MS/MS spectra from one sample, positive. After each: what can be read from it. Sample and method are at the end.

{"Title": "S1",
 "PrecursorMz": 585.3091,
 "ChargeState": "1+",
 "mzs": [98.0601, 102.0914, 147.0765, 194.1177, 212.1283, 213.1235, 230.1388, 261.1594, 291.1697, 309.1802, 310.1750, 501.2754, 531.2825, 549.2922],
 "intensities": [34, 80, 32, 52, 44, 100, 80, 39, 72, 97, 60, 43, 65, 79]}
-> Ion C27H45N4O10+, likely [M+H]+ of C27H44N4O10; structure open. Retention 112 s.
Peaks: 549.2922 C27H41N4O8+ loss of 2 H2O; 531.2825 C27H39N4O7+ loss of 3 H2O; 310.1750 C15H24N3O4+; 309.1802 C16H25N2O4+; 291.1697 C16H23N2O3+; 261.1594 C15H21N2O2+; 230.1388 C11H20NO4+; 213.1235 C10H17N2O3+; 212.1283 C11H18NO3+; 194.1177 C11H16NO2+; 147.0765 C5H11N2O3+; 102.0914 C5H12NO+; 98.0601 C5H8NO+
Ranked candidates for C27H44N4O10 [M+H]+: CC(C)CC(NCC(=O)C(O)C(O)C(O)CO)C(=O)N1CCCC1C(=O)N1CCCC1C(=O)N1CCCC1C(=O)O (in silico): 0.11; CCC(C)C(NCC(=O)C(O)C(O)C(O)CO)C(=O)N1CCCC1C(=O)N1CCCC1C(=O)N1CCCC1C(=O)O (in silico): 0.03; not listed: 0.86

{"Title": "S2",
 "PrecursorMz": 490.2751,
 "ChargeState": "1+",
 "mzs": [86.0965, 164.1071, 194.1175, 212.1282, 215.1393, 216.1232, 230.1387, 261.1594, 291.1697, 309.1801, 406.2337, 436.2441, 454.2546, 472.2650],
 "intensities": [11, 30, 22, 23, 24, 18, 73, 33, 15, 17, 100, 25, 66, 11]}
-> Ion C22H40N3O9+, likely [M+H]+ of C22H39N3O9; structure open. Likely class: Carboxylic acids and derivatives. Retention 112 s.
Peaks: 472.2650 C22H38N3O8+ loss of H2O; 454.2546 C22H36N3O7+ loss of 2 H2O; 436.2441 C22H34N3O6+ loss of 3 H2O; 406.2337 C21H32N3O5+ loss of CH8O4; 309.1801 C16H25N2O4+ loss of C6H15NO5; 261.1594 C15H21N2O2+; 230.1387 C11H20NO4+; 216.1232 C10H18NO4+; 215.1393 C10H19N2O3+; 212.1282 C11H18NO3+; 194.1175 C11H16NO2+; 164.1071 C10H14NO+; 86.0965 C5H12N+

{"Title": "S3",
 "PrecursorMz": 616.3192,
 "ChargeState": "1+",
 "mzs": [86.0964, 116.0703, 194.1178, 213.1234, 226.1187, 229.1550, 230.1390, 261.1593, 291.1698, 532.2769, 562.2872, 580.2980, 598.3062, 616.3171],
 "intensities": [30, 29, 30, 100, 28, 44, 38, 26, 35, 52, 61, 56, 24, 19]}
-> Tentative composition C27H46N5O11+. Retention 114 s.
Peaks: 616.3171 precursor; 598.3062 C27H44N5O10+ loss of H2O; 580.2980 C27H42N5O9+ loss of 2 H2O; 562.2872 C27H40N5O8+ loss of 3 H2O; 291.1698 C16H23N2O3+; 261.1593 C15H21N2O2+; 229.1550 C11H21N2O3+; 226.1187 C10H16N3O3+; 213.1234 C10H17N2O3+; 194.1178 C11H16NO2+; 116.0703 C5H10NO2+; 86.0964 C5H12N+
Ranked candidates for C27H45N5O11 [M+H]+: CC(C)CC(NCC(=O)C(O)C(O)C(O)CO)C(=O)NC(CCC(N)=O)C(=O)N1CCCC1C(=O)N1CCCC1C(=O)O (in silico): 0.11; not listed: 0.89

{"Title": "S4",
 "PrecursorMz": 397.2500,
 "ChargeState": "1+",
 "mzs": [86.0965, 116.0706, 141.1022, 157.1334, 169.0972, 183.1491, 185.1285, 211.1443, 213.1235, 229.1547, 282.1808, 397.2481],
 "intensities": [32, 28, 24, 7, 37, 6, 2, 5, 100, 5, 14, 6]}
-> Low-mass fragments fit 116.0706 C5H10NO2+, 86.0965 C5H12N+. Candidate ion formulas, none certain: C24H33N2O3+ (89% of fragment height). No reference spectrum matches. Retention 114 s.

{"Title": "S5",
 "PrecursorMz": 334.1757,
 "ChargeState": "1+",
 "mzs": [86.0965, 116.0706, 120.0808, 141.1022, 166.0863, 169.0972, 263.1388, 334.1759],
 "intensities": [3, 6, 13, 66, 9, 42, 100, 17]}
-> Likely Ala-Pro-Phe, CC(N)C(=O)N1CCCC1C(=O)NC(Cc1ccccc1)C(=O)O or a close isomer (C17H23N3O4, [M+H]+). Retention 114 s.
Peaks: 334.1759 precursor; 263.1388 C14H19N2O3+ loss of C3H5NO; 169.0972 C8H13N2O2+ loss of C9H11NO2; 166.0863 C9H12NO2+ loss of C8H12N2O2; 141.1022 C7H13N2O+ loss of C10H11NO3; 120.0808 C8H10N+; 116.0706 C5H10NO2+
Ranked candidates for C17H23N3O4 [M+H]+: Ala-Pro-Phe, CC(N)C(=O)N1CCCC1C(=O)NC(Cc1ccccc1)C(=O)O: 0.74; not listed: 0.26

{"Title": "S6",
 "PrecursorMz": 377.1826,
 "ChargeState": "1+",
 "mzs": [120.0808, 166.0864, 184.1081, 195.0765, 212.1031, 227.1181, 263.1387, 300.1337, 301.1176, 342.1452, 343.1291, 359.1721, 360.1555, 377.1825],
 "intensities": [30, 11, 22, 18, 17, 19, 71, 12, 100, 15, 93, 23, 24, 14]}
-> [M+H]+ of C18H24N4O5; a weak lead is Asn-Pro-Phe, NC(=O)CC(N)C(=O)N1CCCC1C(=O)NC(Cc1ccccc1)C(=O)O or something close to it. Retention 115 s.
Peaks: 377.1825 precursor; 360.1555 C18H22N3O5+ loss of NH3; 359.1721 C18H23N4O4+ loss of H2O; 342.1452 C18H20N3O4+ loss of H2O + NH3; 301.1176 C16H17N2O4+ loss of C2H8N2O; 300.1337 C16H18N3O3+ loss of C2H7NO2; 263.1387 C14H19N2O3+ loss of C4H6N2O2; 227.1181 C14H15N2O+ loss of C4H10N2O4; 212.1031 C9H14N3O3+ loss of C9H11NO2; 195.0765 C9H11N2O3+ loss of C9H14N2O2; 184.1081 C8H14N3O2+ loss of C10H11NO3; 166.0864 C9H12NO2+; 120.0808 C8H10N+
Ranked candidates for C18H24N4O5 [M+H]+: Asn-Pro-Phe, NC(=O)CC(N)C(=O)N1CCCC1C(=O)NC(Cc1ccccc1)C(=O)O: 0.60; not listed: 0.40

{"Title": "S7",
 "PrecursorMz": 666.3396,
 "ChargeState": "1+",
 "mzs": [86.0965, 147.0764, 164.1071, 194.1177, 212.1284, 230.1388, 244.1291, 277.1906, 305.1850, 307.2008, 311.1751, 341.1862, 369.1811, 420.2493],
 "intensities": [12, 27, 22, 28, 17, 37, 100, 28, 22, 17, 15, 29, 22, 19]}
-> Low-mass fragments fit 164.1071 C10H14NO+, 147.0764 C5H11N2O3+, 86.0965 C5H12N+. Formula: undetermined. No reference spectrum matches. Retention 116 s.

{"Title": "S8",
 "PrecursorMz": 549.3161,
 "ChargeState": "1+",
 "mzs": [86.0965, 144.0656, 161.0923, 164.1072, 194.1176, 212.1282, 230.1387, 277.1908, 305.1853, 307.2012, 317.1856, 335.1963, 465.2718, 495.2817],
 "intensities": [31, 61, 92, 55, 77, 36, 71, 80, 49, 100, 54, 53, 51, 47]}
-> Low-mass fragments fit 164.1072 C10H14NO+, 161.0923 C6H13N2O3+, 144.0656 C6H10NO3+, 86.0965 C5H12N+. Candidate ion formulas, none certain: C29H45N2O8+ (100% of fragment height). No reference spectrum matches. Retention 116 s.

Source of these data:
Source: Zea mays, Bacillus subtilis
Instrument: Q-Exactive
Study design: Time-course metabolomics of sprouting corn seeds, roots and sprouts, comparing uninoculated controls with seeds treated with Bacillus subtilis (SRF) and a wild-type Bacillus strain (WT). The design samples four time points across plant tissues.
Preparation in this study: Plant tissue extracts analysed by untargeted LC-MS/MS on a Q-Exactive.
Sample metadata: time: time point T3; material: seed
Study: Corn Time Laps II
